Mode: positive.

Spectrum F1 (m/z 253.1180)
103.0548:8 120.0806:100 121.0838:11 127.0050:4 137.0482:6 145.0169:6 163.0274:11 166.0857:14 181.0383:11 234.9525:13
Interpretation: Tentatively Ser-phe, NC(CO)C(=O)NC(Cc1ccccc1)C(=O)O or a related isomer (C12H16N2O4, [M+H]+). Estimated probability 0.65. Elutes at 2.5 min.
Chance of each structure for C12H16N2O4 [M+H]+: Ser-phe, NC(CO)C(=O)NC(Cc1ccccc1)C(=O)O 34%; none of these 66%
Peak assignments: 166.0857: C9H12NO2+ (C3H5NO2 lost); 120.0806: C8H10N+; 103.0548: C8H7+

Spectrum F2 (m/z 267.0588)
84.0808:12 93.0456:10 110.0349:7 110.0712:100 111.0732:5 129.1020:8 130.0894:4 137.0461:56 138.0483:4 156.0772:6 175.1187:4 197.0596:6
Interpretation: By mass alone: 137.0461 C5H5N4O+, 110.0349 C4H4N3O+, 84.0808 C5H10N+. Elutes at 0.5 min.

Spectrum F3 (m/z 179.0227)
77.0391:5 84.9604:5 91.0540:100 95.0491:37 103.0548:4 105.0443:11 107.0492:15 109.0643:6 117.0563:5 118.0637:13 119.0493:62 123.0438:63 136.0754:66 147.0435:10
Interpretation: By mass alone: 105.0443 C6H5N2+. Elutes at 0.6 min.

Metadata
Organism or sample type: Rattus norvegicus
Mass spectrometer: impact
Preparation in this study: Cecal contents weighed and extracted with added solvent in deep-well plate; C18 reversed-phase UHPLC, Bruker maXis Impact, positive mode LC-MS/MS.
Material: cecal content
Method: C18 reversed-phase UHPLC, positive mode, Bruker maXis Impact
